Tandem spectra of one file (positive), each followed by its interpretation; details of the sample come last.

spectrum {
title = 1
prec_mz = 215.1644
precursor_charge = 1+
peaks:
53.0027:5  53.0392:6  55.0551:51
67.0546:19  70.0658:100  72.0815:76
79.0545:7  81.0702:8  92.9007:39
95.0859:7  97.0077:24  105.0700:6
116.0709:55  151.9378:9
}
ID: Low-mass fragments fit 95.0859 C7H11+, 81.0702 C6H9+, 67.0546 C5H7+. Eluted at 144 s.

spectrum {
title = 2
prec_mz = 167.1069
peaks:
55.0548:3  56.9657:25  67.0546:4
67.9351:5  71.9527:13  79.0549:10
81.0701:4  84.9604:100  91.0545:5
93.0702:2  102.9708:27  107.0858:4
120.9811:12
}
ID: Ion formula probably C10H15O2+. The call may need more than this one scan. Some main peaks are unassigned, so the spectrum may be mixed. Eluted at 142 s.

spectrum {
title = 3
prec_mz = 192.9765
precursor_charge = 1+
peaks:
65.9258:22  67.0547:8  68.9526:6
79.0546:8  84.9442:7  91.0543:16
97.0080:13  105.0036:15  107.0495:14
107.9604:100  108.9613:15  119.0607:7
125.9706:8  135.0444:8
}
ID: Unassigned. Eluted at 142 s.

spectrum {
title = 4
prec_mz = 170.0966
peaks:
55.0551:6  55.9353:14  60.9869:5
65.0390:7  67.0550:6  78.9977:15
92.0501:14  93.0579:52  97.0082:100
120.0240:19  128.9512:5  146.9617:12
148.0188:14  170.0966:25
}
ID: Ion formula C12H12N+; adduct and structure open. Eluted at 142 s.

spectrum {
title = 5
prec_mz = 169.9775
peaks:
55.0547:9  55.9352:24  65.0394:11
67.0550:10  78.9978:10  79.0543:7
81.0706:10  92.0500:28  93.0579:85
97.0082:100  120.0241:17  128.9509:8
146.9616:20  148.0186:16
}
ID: No annotation. Eluted at 142 s.

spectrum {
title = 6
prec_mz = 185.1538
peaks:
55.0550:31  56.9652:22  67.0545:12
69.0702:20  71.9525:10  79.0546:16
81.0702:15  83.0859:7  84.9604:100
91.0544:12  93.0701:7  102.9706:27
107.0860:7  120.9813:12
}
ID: C11H21O2+; most likely C11H20O2 as [M+H]+. No structure assigned. Some main peaks are unassigned, so the spectrum may be mixed. Eluted at 142 s.

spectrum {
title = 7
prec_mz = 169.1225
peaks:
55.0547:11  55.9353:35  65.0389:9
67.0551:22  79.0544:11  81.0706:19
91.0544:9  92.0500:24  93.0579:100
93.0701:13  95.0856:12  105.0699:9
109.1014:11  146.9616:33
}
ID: C10H17O2+; most likely C10H16O2 as [M+H]+. No structure assigned. Some main peaks are unassigned, so the spectrum may be mixed. Eluted at 145 s.

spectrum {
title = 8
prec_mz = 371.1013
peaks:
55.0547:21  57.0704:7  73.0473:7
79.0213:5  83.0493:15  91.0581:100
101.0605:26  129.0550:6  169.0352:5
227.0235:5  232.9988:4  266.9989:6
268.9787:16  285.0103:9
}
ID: Low-mass fragments fit 129.0550 C6H9O3+, 83.0493 C5H7O+, 57.0704 C4H9+, 55.0547 C4H7+. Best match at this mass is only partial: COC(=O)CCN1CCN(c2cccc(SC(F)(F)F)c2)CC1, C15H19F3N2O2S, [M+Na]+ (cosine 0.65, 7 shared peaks). Eluted at 144 s.

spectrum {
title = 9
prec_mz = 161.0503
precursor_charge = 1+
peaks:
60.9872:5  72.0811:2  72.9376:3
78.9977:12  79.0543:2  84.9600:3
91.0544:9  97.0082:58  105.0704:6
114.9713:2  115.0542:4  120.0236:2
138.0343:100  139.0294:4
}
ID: Unassigned. Eluted at 144 s.

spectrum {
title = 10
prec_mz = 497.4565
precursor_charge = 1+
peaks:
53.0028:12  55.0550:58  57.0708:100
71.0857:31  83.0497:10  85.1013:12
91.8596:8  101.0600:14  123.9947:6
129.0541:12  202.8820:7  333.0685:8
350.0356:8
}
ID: Ion formula probably C31H61O4+. Eluted at 144 s.
Annotated peaks: 129.0541 C6H9O3+; 101.0600 C5H9O2+; 85.1013 C6H13+; 83.0497 C5H7O+; 71.0857 C5H11+; 57.0708 C4H9+; 55.0550 C4H7+; 53.0028 C3HO+

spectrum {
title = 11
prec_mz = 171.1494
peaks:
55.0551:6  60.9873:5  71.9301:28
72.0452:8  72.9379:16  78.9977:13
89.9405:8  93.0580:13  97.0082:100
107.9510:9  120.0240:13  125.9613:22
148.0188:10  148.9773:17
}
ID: Ion formula probably C9H19N2O+. The call may need more than this one scan. Some main peaks are unassigned, so the spectrum may be mixed. Eluted at 143 s.

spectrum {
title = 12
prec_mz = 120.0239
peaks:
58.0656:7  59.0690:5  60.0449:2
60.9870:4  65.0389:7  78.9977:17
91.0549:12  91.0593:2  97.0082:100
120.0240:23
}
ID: Unassigned. Eluted at 143 s.

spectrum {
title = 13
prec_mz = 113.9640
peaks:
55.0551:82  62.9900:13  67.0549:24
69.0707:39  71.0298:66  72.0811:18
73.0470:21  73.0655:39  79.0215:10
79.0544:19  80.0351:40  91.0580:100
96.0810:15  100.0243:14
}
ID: No confident match or formula. Eluted at 143 s.

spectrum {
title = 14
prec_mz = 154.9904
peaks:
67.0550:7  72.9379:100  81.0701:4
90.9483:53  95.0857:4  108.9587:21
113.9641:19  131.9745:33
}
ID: Probably not a sample metabolite as such: iron adduct ion, FeC4H7N2O+. Eluted at 144 s.

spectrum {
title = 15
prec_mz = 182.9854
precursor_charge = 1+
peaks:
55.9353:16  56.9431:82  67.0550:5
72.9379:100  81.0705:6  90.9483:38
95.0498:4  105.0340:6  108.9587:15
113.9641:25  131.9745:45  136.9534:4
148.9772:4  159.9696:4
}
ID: Likely inorganic or metal-containing ion. Eluted at 145 s.

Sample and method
Acquired on: Thermo-Fisher Q-Orbitrap MS/MS
Preparation in this study: UHPLC-Q-Exactive Orbitrap MS/MS of Chinese medicine extracts.
Dataset: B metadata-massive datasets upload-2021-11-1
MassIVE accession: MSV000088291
